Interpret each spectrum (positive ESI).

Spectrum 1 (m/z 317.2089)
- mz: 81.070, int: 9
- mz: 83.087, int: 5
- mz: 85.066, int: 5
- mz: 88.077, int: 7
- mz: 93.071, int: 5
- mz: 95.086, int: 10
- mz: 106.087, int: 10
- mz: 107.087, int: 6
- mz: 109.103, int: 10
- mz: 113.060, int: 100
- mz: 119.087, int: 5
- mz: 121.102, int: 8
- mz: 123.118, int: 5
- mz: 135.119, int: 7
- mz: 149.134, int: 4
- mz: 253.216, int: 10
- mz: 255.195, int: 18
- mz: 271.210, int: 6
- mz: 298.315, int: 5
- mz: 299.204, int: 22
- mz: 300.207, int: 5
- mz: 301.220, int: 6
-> By mass alone: 121.102 C9H13+, 113.060 C6H9O2+, 106.087 C4H12NO2+, 95.086 C7H11+, 81.070 C6H9+. Retention 5.1 min.

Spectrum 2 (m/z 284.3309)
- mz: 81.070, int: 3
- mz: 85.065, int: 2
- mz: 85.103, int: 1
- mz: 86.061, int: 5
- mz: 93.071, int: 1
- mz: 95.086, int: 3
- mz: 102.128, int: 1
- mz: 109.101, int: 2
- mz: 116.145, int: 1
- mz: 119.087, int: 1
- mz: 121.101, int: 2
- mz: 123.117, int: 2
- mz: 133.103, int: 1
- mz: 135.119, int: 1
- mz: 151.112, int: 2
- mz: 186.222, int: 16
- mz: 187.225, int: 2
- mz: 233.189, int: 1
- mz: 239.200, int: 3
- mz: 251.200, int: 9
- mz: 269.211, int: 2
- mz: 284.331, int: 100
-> Ion formula probably C19H42N+. Retention 5.1 min.

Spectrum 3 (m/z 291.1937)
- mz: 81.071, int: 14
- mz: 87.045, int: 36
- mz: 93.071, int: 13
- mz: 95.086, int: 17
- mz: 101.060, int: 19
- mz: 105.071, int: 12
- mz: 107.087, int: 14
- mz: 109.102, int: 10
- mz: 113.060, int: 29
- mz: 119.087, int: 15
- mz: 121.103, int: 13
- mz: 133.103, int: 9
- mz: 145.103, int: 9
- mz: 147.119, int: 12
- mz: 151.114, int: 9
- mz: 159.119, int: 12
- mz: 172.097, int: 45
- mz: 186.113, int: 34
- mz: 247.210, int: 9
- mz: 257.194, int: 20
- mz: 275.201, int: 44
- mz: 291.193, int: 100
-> By mass alone: 113.060 C6H9O2+, 101.060 C5H9O2+, 95.086 C7H11+, 87.045 C4H7O2+. Retention 5.1 min.

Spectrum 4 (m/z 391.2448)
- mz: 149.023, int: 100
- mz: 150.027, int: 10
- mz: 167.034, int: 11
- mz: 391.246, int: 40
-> Ion formula probably C21H36NaO5+. Retention 5.1 min.
Assigned peaks: 391.246: C21H36NaO5+ precursor | 167.034: C8H7O4+ | 149.023: C8H5O3+

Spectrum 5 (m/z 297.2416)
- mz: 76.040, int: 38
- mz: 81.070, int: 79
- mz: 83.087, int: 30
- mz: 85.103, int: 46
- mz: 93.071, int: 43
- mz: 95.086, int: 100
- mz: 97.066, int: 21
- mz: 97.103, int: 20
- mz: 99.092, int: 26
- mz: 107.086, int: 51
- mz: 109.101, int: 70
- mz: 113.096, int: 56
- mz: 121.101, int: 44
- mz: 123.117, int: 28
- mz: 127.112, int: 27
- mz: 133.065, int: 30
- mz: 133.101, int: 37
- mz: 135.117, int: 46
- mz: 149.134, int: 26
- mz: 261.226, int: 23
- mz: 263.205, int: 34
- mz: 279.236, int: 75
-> Ion formula probably C18H33O3+. This ion alone may not settle the call. Retention 5.0 min.
Assigned peaks: 135.117: C10H15+ | 133.101: C10H13+ | 133.065: C9H9O+ | 127.112: C8H15O+ | 121.101: C9H13+ | 113.096: C7H13O+ | 109.101: C8H13+ | 107.086: C8H11+ | 95.086: C7H11+ | 81.070: C6H9+

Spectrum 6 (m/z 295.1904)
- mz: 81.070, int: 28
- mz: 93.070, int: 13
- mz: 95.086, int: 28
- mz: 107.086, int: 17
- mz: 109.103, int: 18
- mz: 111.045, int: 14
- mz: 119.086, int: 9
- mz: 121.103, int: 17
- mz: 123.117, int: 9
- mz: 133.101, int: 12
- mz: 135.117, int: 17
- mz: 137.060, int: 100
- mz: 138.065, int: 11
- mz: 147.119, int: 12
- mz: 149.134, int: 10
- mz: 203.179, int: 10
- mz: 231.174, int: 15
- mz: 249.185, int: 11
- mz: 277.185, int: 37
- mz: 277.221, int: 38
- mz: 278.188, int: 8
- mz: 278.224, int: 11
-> Ion C17H27O4+, likely [M+H]+ of C17H26O4; structure open. Retention 5.1 min.
Assigned peaks: 249.185: C16H25O2+ (loss of CH2O2) | 231.174: C16H23O+ (loss of CH2O2 + H2O) | 203.179: C15H23+ (loss of C2H4O4) | 137.060: C8H9O2+ | 135.117: C10H15+ | 133.101: C10H13+ | 119.086: C9H11+ | 111.045: C6H7O2+ | 107.086: C8H11+ | 95.086: C7H11+ | 93.070: C7H9+ | 81.070: C6H9+

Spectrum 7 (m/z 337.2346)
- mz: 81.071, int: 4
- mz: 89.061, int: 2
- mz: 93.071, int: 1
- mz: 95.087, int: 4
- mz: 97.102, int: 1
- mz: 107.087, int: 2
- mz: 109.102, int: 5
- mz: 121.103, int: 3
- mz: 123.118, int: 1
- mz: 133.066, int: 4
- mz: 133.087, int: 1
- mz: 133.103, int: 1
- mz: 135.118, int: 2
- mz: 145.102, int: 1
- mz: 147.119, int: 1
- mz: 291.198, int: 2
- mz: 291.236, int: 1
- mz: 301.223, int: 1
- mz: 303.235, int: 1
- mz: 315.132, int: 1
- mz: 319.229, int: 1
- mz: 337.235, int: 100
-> Ion formula probably C18H34NaO4+. This scan alone may not settle the call. Retention 5.1 min.

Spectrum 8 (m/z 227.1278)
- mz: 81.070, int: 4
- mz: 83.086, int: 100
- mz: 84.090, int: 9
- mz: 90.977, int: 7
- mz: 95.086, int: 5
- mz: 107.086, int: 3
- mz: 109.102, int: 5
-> Tentatively 1,6-Bis(acryloyloxy)hexane, C=CC(=O)OCCCCCCOC(=O)C=C or a related isomer (C12H18O4, [M+H]+). Retention 5.0 min.
Chance of each structure for C12H18O4 [M+H]+: 1,6-Bis(acryloyloxy)hexane, C=CC(=O)OCCCCCCOC(=O)C=C: 0.47 | (3-methyl-5-prop-2-enoyloxypentyl) prop-2-enoate, C=CC(=O)OCCC(C)CCOC(=O)C=C: 0.08 | 5-prop-2-enoyloxyhexyl prop-2-enoate, C=CC(=O)OCCCCC(C)OC(=O)C=C: 0.04 | 2-prop-2-enoyloxyhexyl prop-2-enoate, C=CC(=O)OCC(CCCC)OC(=O)C=C: 0.04 | none of these: 0.37
Assigned peaks: 109.102: C8H13+ | 95.086: C7H11+ | 83.086: C6H11+

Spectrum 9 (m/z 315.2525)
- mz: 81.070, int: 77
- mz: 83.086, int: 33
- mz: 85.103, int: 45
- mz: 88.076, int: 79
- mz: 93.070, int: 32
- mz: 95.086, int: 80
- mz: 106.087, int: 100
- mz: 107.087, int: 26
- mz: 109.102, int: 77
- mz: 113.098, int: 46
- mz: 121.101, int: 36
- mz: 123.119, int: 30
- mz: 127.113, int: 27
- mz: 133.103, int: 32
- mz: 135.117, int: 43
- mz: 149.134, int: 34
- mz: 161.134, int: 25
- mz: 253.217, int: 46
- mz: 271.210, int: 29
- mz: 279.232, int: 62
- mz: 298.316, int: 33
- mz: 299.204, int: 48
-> Ion formula probably C18H35O4+. This ion alone may not settle the call. Retention 5.1 min.

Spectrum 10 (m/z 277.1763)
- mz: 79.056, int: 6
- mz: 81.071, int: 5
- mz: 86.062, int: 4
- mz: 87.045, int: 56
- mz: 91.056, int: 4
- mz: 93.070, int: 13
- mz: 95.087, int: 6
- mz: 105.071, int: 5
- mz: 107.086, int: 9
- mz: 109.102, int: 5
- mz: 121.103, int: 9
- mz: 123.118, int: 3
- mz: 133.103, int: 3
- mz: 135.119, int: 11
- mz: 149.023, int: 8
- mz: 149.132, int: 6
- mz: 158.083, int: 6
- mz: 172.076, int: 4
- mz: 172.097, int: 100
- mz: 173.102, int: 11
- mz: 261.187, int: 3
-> Ion formula probably C12H25N2O5+. This scan alone may not settle the call. Retention 5.0 min.
Assigned peaks: 172.097: C8H14NO3+ | 149.132: C11H17+ | 149.023: C8H5O3+ | 109.102: C8H13+ | 107.086: C8H11+ | 93.070: C7H9+ | 87.045: C4H7O2+ | 81.071: C6H9+

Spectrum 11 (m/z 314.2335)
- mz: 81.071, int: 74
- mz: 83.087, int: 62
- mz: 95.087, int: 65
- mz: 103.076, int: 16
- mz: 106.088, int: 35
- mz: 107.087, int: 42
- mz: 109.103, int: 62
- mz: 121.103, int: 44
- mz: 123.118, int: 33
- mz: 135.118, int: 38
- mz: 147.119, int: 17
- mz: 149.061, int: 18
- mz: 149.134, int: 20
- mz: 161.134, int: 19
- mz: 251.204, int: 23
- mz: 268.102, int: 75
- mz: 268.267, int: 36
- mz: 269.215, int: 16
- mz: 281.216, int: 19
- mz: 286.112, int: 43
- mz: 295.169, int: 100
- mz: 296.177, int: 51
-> The ion is C17H32NO4+. Retention 5.0 min.

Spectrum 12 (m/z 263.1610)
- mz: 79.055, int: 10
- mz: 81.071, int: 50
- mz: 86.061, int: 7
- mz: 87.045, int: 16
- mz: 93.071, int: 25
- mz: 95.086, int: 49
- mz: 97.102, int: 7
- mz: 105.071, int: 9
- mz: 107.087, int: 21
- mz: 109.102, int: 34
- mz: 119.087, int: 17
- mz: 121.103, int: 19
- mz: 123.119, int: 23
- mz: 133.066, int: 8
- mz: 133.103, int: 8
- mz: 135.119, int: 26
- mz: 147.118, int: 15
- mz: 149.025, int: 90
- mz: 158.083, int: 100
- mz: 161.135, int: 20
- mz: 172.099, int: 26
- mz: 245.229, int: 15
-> Ion formula probably C11H23N2O5+. This scan alone may not settle the call. Retention 5.0 min.

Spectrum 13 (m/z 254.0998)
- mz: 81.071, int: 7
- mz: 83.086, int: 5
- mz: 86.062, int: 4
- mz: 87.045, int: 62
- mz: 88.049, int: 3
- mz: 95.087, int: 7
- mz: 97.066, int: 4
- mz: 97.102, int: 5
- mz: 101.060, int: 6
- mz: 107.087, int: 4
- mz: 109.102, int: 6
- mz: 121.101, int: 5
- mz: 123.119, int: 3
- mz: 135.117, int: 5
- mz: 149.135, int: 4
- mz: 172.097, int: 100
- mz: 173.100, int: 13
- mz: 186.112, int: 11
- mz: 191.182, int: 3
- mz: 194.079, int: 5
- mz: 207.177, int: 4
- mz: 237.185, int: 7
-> Tentatively 2-[acetyl(2-acetyloxyethyl)amino]ethyl acetate, CC(=O)OCCN(CCOC(C)=O)C(C)=O (C10H17NO5, [M+Na]+). Retention 5.1 min.
Chance of each structure for C10H17NO5 [M+Na]+: 2-[acetyl(2-acetyloxyethyl)amino]ethyl acetate, CC(=O)OCCN(CCOC(C)=O)C(C)=O: 0.61 | none of these: 0.39
Assigned peaks: 194.079: C8H13NNaO3+ (loss of C2H4O2) | 186.112: C9H16NO3+ (loss of CHNaO2) | 172.097: C8H14NO3+ (loss of C2H3NaO2) | 121.101: C9H13+ | 109.102: C8H13+ | 101.060: C5H9O2+ | 97.102: C7H13+ | 87.045: C4H7O2+ | 83.086: C6H11+ | 81.071: C6H9+

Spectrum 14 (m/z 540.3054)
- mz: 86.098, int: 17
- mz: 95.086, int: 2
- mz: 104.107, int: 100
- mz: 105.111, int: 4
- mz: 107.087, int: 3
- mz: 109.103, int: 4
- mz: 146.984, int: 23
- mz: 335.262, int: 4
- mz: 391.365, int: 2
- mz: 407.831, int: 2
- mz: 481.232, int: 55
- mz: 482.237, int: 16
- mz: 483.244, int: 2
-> Ion C26H48NNaO7P+, likely [M+Na]+ of C26H48NO7P; structure open. Retention 5.0 min.
Assigned peaks: 481.232: C23H39NaO7P+ (loss of C3H9N) | 104.107: C5H14NO+

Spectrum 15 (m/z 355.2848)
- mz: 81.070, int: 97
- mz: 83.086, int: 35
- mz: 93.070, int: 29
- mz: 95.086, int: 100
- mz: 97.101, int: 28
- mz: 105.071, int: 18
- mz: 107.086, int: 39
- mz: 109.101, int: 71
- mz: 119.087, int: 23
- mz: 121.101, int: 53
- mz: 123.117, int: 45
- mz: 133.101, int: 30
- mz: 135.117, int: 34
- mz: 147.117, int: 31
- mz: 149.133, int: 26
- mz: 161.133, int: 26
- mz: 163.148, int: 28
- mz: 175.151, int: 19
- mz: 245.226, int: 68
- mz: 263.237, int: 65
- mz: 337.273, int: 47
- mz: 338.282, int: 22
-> Ion C21H39O4+, likely [M+H]+ of C21H38O4; structure open. Retention 5.0 min.
Assigned peaks: 263.237: C18H31O+ (loss of C3H8O3) | 245.226: C18H29+ | 163.148: C12H19+ | 161.133: C12H17+ | 149.133: C11H17+ | 147.117: C11H15+ | 135.117: C10H15+ | 133.101: C10H13+ | 121.101: C9H13+ | 109.101: C8H13+ | 107.086: C8H11+ | 97.101: C7H13+ | 95.086: C7H11+ | 93.070: C7H9+ | 83.086: C6H11+ | 81.070: C6H9+

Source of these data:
Organism: Zea mays
MS platform: Q-Exactive
Method: Q-Exactive LC-MS/MS
Health: healthy
Dataset: 3D-Maize I
